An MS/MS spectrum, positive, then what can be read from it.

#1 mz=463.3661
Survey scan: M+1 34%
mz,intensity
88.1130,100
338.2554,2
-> Candidate ion formulas, none certain: C26H47N4O3+ 0.44. Fragments with one fitting formula: 88.1130 C5H14N+. Observed at 1.1 min. Collision energy 25.

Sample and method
Organism or sample type: Mus musculus
MS platform: Thermo Q Exactive Plus Orbitrap
Method: positive mode, reversed phase C18
Material: liver
Genotype: wild type
Time: 16 weeks
Treatment: normal diet
Run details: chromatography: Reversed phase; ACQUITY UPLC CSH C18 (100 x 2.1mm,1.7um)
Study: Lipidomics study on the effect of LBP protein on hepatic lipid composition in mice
